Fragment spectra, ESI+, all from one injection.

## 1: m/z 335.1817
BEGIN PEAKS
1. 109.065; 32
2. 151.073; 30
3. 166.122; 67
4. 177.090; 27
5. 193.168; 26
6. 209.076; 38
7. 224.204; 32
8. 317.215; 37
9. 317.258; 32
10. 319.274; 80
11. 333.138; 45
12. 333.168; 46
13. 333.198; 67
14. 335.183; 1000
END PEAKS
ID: Best ion formula, uncertain: C15H31N2O2S2+. This spectrum alone may not be enough to confirm it. Retention 5.2 min.

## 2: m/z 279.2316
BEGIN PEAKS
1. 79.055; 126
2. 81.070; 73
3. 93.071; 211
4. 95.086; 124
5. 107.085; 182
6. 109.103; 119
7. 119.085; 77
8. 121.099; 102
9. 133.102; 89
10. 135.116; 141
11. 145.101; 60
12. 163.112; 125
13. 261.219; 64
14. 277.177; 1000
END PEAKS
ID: Best ion formula, uncertain: C18H31O2+. A better scan would help confirm this. Retention 5.4 min.

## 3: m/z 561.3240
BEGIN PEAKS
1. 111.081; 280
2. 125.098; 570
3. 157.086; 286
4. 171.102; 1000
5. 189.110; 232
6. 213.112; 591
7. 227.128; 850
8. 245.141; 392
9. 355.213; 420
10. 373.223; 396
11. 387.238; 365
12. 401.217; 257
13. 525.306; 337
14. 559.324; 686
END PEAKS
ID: Best ion formula, uncertain: C28H49O11+. Retention 5.4 min.
Peak assignments: 525.306: C28H45O9+; 401.217: C20H33O8+; 387.238: C20H35O7+; 373.223: C19H33O7+; 355.213: C19H31O6+; 245.141: C12H21O5+; 227.128: C12H19O4+; 213.112: C11H17O4+; 171.102: C9H15O3+; 157.086: C8H13O3+; 125.098: C8H13O+; 111.081: C7H11O+

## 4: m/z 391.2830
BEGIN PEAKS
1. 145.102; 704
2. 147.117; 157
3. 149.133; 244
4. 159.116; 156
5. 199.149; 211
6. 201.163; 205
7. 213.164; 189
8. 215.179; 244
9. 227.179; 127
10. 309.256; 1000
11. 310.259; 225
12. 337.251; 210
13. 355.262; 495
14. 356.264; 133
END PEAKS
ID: [M+H]+ of C24H38O4; best candidate, uncertain: 12-Ketolithocholic acid, CC(CCC(=O)O)C1CCC2C3CCC4CC(O)CCC4(C)C3CC(=O)C12C. Likely class: Steroids and steroid derivatives. A better scan would help confirm this. (p = 0.50). Retention 5.6 min.
Candidates for C24H38O4 [M+H]+, with the chance of each: 0.50 12-Ketolithocholic acid, CC(CCC(=O)O)C1CCC2C3CCC4CC(O)CCC4(C)C3CC(=O)C12C; 0.04 CC(CC(O)C(=O)O)C1CCC2C3CCC4CCCCC4(C)C3CC(=O)C12C; 0.04 7beta-Hydroxy-12-oxo-5beta-cholan-24-oic Acid, CC(CCC(=O)O)C1CCC2C3C(O)CC4CCCCC4(C)C3CC(=O)C12C; 0.42 none of these
Peak assignments: 355.262: C24H35O2+; 337.251: C24H33O+; 309.256: C23H33+; 227.179: C17H23+; 215.179: C16H23+; 213.164: C16H21+; 201.163: C15H21+; 199.149: C15H19+; 159.116: C12H15+; 149.133: C11H17+; 147.117: C11H15+; 145.102: C11H13+

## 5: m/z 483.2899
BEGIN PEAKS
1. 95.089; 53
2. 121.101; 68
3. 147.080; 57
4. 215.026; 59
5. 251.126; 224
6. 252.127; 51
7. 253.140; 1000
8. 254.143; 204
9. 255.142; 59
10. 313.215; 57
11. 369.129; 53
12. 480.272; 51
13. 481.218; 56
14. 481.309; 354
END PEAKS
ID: Best ion formula, uncertain: C24H44NaO8+. (p = 0.80). Retention 6.2 min.
Peak assignments: 313.215: C21H29O2+; 253.140: C12H22NaO4+; 251.126: C12H20NaO4+

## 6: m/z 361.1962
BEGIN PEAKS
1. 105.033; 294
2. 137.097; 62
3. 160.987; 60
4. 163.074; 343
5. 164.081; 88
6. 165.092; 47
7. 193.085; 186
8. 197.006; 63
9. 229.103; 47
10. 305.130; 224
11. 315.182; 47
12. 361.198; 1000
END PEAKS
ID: Likely formula C19H30O5 ([M+Na]+, ion C19H30NaO5+). This ion alone may not settle the call. (p = 0.78). Retention 6.5 min.
Peak assignments: 361.198: C19H30NaO5+ precursor; 165.092: C10H13O2+; 137.097: C9H13O+

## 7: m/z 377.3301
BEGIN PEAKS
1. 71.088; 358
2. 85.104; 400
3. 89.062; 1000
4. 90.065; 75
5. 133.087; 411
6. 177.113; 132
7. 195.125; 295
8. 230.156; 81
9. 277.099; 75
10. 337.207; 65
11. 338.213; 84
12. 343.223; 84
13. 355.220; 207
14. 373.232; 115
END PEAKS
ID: Best ion formula, uncertain: C21H45O5+. A better scan would help confirm this. (p = 0.66). Retention 7.3 min.
Candidates for C21H44O5 [M+H]+, with the chance of each: 0.28 2-[2-[2-(2-tridecoxyethoxy)ethoxy]ethoxy]ethanol, CCCCCCCCCCCCCOCCOCCOCCOCCO; 0.72 none of these
Peak assignments: 195.125: C8H19O5+

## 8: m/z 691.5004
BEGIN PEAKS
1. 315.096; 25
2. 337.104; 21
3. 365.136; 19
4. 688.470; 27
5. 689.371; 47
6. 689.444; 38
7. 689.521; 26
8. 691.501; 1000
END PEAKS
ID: Best ion formula, uncertain: C36H72N2O8P+. A better scan would help confirm this. Retention 8.3 min.

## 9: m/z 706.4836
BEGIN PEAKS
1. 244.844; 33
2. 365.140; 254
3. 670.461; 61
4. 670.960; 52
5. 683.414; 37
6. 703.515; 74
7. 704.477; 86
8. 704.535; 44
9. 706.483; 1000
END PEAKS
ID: Best ion formula, uncertain: C40H69NO7P+. A better scan would help confirm this. Retention 8.8 min.

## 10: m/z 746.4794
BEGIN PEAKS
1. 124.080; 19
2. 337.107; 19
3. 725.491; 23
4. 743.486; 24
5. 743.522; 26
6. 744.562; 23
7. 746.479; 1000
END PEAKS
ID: Best ion formula, uncertain: C42H69NO8P+. A better scan would help confirm this. Retention 9.0 min.

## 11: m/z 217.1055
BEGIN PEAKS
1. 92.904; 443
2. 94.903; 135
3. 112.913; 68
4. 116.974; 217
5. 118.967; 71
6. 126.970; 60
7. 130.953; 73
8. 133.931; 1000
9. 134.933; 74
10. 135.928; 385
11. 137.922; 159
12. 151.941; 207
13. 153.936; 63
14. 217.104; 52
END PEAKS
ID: Likely inorganic or metal-containing ion. (p = 0.80). Retention 10.8 min.

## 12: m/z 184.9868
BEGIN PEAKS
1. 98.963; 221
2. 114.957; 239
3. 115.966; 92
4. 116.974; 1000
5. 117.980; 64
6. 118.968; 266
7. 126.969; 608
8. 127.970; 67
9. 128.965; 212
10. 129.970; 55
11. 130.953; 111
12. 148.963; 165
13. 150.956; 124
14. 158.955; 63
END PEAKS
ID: Likely inorganic or metal-containing ion. (p = 0.80). Retention 11.4 min.

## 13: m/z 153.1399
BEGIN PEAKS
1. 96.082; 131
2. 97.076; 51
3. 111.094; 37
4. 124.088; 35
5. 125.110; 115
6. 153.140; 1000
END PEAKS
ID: Best ion formula, uncertain: C9H17N2+. A better scan would help confirm this. (p = 0.66). Retention 11.6 min.
Peak assignments: 153.140: C9H17N2+ precursor; 111.094: C6H11N2+; 97.076: C5H9N2+; 96.082: C6H10N+

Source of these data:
Source: Homo sapiens
Acquired on: maXis
This injection: treatment: before probiotic supplement; clinical group: pregnant; method: C18 RP-UHPLC, positive, Bruker maXis Impact; material: rectal swab
Title: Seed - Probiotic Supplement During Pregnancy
Tags: vaginal swabs, rectal swabs, urine, probiotic, pregnant
Accession: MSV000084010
